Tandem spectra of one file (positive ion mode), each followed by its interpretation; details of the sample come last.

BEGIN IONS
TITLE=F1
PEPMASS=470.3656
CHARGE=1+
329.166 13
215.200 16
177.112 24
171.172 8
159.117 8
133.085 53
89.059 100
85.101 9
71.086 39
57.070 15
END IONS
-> [M+NH4]+ of C23H48O8; a weak lead is CCCCCCCCCOCCOCCOCCOCCOCCOCCOCCO or something close to it. Class: Organooxygen compounds. Confidence 0.51. RT = 961 s.
Candidates for C23H48O8 [M+NH4]+, with the chance of each: CCCCCCCCCOCCOCCOCCOCCOCCOCCOCCO 0.39 | something else 0.61
Peaks: 215.200 C13H27O2+ | 177.112 C8H17O4+ | 159.117 C12H15+ | 133.085 C6H13O3+ | 89.059 C4H9O2+ | 85.101 C6H13+ | 71.086 C5H11+ | 57.070 C4H9+

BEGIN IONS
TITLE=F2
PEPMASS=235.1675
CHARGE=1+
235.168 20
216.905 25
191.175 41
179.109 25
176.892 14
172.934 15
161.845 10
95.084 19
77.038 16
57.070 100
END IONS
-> Tentative composition C15H23O2+. Another ion of the same compound would help confirm this. RT = 971 s

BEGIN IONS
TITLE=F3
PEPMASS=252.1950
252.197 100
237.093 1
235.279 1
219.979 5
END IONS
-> Tentative composition C15H26NO2+. RT = 974 s

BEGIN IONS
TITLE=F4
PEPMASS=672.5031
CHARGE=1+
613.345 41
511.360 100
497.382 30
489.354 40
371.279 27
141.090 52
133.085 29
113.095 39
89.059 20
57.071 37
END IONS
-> No confident formula. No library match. RT = 979 s

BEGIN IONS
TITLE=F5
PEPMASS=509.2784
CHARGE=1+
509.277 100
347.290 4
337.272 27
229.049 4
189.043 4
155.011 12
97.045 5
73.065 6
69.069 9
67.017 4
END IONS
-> Tentative composition C29H43NaO4P+. Another ion of the same compound would help confirm this. RT = 981 s

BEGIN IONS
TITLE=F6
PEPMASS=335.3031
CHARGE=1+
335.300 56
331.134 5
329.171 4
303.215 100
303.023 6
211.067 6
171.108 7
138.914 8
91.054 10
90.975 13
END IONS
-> Composition C19H40N2NaO+; not identified further. Another ion of the same compound would help confirm this. RT = 983 s

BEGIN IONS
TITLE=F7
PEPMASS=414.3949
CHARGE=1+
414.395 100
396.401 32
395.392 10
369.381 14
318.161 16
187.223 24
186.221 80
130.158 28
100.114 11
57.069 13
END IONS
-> No confident formula. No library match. RT = 987 s

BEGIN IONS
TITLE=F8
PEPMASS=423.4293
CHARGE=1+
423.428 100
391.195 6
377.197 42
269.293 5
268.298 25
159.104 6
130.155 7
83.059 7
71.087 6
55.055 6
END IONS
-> No confident formula. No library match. RT = 988 s

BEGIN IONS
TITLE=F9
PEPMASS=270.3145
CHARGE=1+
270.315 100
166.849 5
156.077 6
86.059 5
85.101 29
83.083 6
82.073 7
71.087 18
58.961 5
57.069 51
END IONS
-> Tentative composition C18H40N+. This spectrum alone may not be enough to confirm it. Confidence 0.58. RT = 994 s.
Peaks: 270.315 C18H40N+ (precursor) | 85.101 C6H13+ | 57.069 C4H9+

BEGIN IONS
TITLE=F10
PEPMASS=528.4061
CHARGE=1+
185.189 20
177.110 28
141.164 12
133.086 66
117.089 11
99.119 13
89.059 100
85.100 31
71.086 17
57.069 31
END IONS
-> [M+NH4]+ of C26H54O9; a weak lead is CCCCCCCCCCOCCOCCOCCOCCOCCOCCOCCOCCO or something close to it. Class: Organooxygen compounds. Confidence 0.69. RT = 995 s.
Candidates for C26H54O9 [M+NH4]+, with the chance of each: CCCCCCCCCCOCCOCCOCCOCCOCCOCCOCCOCCO 0.69 | something else 0.31
Peaks: 185.189 C12H25O+ | 177.110 C8H17O4+ | 141.164 C10H21+ | 133.086 C6H13O3+ | 89.059 C4H9O2+ | 85.100 C6H13+ | 71.086 C5H11+ | 57.069 C4H9+

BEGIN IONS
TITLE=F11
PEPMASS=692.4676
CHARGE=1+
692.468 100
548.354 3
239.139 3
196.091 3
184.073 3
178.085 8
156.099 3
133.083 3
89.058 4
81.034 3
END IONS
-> No confident formula. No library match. RT = 996 s

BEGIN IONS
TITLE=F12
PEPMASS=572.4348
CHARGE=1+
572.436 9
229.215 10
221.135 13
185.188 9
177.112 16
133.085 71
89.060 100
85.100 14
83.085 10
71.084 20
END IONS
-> [M+NH4]+ of C28H58O10; a weak lead is CCCCCCCCCCOCCOCCOCCOCCOCCOCCOCCOCCOCCO or something close to it. Class: Organooxygen compounds. Confidence 0.50. RT = 997 s.
Candidates for C28H58O10 [M+NH4]+, with the chance of each: CCCCCCCCCCOCCOCCOCCOCCOCCOCCOCCOCCOCCO 0.50 | CC(C)CCCCCCCOCCOCCOCCOCCOCCOCCOCCOCCOCCO 0.04 | something else 0.46
Peaks: 572.436 C28H62NO10+ (precursor) | 229.215 C14H29O2+ | 185.188 C12H25O+ | 177.112 C8H17O4+ | 133.085 C6H13O3+ | 89.060 C4H9O2+ | 85.100 C6H13+ | 83.085 C6H11+ | 71.084 C5H11+

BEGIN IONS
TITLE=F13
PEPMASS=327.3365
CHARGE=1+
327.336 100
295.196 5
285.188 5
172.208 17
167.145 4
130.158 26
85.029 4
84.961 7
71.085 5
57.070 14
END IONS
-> Tentative composition C20H43N2O+. RT = 997 s

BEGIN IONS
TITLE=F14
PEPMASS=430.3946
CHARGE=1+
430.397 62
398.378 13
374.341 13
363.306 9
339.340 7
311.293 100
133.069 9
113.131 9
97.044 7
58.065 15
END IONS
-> No confident formula. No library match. RT = 998 s

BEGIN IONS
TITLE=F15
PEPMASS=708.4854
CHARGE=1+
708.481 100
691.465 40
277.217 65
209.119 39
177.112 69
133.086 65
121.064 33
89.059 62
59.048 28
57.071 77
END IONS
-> No confident formula. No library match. RT = 998 s

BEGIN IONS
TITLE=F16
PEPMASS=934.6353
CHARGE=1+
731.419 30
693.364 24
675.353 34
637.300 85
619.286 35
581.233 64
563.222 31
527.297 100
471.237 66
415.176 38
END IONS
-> Tentatively CC(C)(C)c1cc(CCC(=O)OCC(CO)(COC(=O)CCc2cc(C(C)(C)C)c(O)c(C(C)(C)C)c2)COC(=O)CCc2cc(C(C)(C)C)c(O)c(C(C)(C)C)c2)cc(C(C)(C)C)c1O (C56H84O10, [M+NH4]+). Confidence 0.65. RT = 1002 s.
Candidates for C56H84O10 [M+NH4]+, with the chance of each: CC(C)(C)c1cc(CCC(=O)OCC(CO)(COC(=O)CCc2cc(C(C)(C)C)c(O)c(C(C)(C)C)c2)COC(=O)CCc2cc(C(C)(C)C)c(O)c(C(C)(C)C)c2)cc(C(C)(C)C)c1O 0.65 | something else 0.35
Peaks: 693.364 C40H53O10+ | 637.300 C36H45O10+ | 581.233 C32H37O10+ | 527.297 C31H43O7+ | 471.237 C27H35O7+ | 415.176 C23H27O7+

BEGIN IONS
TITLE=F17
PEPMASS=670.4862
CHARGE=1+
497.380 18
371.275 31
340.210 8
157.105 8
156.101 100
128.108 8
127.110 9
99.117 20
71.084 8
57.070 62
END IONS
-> No confident formula. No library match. RT = 1006 s

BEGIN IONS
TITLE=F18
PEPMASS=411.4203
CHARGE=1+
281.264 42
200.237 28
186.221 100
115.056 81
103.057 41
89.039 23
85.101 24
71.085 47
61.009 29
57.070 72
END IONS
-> No confident formula. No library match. RT = 1007 s

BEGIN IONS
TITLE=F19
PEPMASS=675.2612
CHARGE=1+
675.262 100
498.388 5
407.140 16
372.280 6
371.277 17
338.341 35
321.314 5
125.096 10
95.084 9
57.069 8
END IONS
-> Tentative composition C32H44NaO14+. Confidence 0.59. RT = 1010 s.
Peaks: 675.262 C32H44NaO14+ (precursor) | 407.140 C13H27O14+ | 125.096 C8H13O+ | 57.069 C4H9+

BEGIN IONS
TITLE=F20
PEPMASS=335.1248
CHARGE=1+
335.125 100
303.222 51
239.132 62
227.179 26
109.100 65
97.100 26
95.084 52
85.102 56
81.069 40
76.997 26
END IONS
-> Tentative composition C19H20NaO4+. Another ion of the same compound would help confirm this. RT = 1010 s

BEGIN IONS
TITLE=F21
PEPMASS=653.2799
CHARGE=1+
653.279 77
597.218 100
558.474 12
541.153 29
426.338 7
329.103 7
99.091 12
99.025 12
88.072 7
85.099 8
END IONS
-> Losses from the precursor: C4H8 to 597.218. No confident formula. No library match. RT = 1012 s

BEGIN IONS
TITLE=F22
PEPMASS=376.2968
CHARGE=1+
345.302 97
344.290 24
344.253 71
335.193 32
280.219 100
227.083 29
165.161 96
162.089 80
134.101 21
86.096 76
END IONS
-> No confident formula. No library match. RT = 1016 s

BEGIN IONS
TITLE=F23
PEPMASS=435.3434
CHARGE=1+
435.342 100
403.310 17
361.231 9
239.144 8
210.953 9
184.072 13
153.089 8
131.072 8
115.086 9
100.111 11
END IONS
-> No confident formula. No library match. RT = 1017 s

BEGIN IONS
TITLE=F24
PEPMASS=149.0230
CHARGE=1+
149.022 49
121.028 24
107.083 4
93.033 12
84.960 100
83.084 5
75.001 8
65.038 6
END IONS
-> Tentative composition C8H5O3+. Much of the strong signal is not assigned to this ion. RT = 1020 s

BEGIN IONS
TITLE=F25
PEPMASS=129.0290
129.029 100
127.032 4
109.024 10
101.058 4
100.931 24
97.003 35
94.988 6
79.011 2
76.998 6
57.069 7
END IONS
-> Losses from the precursor: HF to 109.024, CH4O to 97.003. No confident formula. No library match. RT = 1027 s

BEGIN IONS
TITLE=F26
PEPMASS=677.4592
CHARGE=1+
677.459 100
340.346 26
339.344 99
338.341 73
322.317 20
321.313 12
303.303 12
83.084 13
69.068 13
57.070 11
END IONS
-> No confident formula. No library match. RT = 1030 s

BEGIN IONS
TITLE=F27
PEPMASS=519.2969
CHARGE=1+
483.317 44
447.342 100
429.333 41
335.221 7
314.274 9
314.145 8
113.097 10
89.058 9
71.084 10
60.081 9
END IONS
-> No confident formula. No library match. RT = 1032 s

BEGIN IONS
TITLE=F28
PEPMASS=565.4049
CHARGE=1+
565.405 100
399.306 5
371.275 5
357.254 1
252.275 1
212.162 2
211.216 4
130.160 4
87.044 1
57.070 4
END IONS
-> Tentative composition C31H58NaO7+. RT = 1037 s.
Peaks: 565.405 C31H58NaO7+ (precursor) | 399.306 C21H44NaO5+ | 371.275 C19H40NaO5+ | 87.044 C4H7O2+ | 57.070 C4H9+

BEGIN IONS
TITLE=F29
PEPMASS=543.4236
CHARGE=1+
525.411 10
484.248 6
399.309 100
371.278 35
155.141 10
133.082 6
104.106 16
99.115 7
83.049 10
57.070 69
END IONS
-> Tentative composition C31H59O7+. Confidence 0.61. RT = 1039 s.
Peaks: 525.411 C31H57O6+ | 399.309 C23H43O5+ | 371.278 C21H39O5+ | 83.049 C5H7O+ | 57.070 C4H9+

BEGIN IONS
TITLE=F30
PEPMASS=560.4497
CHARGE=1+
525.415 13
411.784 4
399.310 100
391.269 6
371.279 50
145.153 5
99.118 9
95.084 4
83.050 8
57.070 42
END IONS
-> Tentative composition C31H62NO7+. RT = 1040 s.
Peaks: 525.415 C31H57O6+ | 399.310 C23H43O5+ | 391.269 C20H39O7+ | 371.279 C21H39O5+ | 83.050 C5H7O+ | 57.070 C4H9+

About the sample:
Sample origin: Mus musculus
Acquired on: 6545 Q-TOF LC/MS
Study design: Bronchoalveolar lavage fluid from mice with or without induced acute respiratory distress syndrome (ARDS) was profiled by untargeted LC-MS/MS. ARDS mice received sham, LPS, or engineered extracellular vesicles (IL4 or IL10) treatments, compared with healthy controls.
Extract: chloroform-methanol-water (1:3:1)
Treatment: ARDS, engineered EVs (IL10)
Latitude and longitude as deposited: 40.00 N, 83.02 W
Material: bronchoalveolar lavage fluid
Health: ARDS
Study: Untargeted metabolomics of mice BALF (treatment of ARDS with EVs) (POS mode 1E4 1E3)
